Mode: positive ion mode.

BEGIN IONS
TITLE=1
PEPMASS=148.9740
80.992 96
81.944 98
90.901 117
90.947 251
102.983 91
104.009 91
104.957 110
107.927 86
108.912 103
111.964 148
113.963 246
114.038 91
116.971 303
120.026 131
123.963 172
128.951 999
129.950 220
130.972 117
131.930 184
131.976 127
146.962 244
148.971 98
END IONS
Likely inorganic or metal-containing ion. Retention time: 900 s.

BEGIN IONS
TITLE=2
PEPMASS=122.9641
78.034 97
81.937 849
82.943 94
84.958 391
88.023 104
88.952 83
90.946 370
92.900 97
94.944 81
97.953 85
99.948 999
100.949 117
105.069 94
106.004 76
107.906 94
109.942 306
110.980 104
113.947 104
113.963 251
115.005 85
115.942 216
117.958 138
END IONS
Likely inorganic or metal-containing ion. Retention time: 899 s.

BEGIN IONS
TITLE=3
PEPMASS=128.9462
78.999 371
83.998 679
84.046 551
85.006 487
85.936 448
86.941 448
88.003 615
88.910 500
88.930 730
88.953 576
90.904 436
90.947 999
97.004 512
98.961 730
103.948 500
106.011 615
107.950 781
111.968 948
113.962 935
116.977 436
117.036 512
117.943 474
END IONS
Likely inorganic or metal-containing ion. Retention time: 899 s.

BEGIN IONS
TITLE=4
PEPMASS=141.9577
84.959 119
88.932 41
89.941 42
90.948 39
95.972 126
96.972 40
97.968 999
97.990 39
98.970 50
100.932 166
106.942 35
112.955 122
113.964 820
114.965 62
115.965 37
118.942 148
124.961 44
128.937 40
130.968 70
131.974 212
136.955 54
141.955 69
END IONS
Likely inorganic or metal-containing ion. Retention time: 901 s.

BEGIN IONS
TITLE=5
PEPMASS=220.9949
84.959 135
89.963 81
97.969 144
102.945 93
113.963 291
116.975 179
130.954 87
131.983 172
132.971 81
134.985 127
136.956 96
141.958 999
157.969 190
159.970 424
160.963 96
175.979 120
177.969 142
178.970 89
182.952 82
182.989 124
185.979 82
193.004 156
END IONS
Likely inorganic or metal-containing ion. Retention time: 899 s.

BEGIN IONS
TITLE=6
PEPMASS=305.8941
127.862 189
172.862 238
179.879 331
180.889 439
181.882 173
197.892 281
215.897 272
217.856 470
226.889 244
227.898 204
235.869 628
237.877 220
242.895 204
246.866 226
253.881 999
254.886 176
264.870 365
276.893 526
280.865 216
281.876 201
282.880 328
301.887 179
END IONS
Likely inorganic or metal-containing ion. Retention time: 901 s.

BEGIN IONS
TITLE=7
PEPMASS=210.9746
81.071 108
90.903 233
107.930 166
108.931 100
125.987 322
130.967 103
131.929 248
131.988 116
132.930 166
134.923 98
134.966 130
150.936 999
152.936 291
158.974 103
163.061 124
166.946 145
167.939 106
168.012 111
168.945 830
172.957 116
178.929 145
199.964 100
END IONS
Likely inorganic or metal-containing ion. Retention time: 901 s.

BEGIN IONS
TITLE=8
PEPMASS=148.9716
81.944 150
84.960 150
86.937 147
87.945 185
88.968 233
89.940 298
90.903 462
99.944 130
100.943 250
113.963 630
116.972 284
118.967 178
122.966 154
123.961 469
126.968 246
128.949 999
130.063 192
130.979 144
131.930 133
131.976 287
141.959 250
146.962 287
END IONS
Likely inorganic or metal-containing ion. Retention time: 899 s.

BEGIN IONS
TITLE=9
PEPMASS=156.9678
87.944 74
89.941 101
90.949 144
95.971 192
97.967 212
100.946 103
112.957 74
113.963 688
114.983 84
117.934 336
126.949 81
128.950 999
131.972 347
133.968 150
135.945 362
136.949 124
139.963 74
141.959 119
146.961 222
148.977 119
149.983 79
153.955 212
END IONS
Likely inorganic or metal-containing ion. Retention time: 900 s.

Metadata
Organism or sample type: Homo sapiens
Instrument: maXis 4G
Preparation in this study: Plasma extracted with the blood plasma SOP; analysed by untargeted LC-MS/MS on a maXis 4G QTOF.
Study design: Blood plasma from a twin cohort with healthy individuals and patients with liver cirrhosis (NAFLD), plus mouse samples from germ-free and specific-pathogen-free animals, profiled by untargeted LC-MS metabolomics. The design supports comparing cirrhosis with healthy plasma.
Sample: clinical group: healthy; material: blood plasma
Dataset: Nobel twin study blood plasma
MassIVE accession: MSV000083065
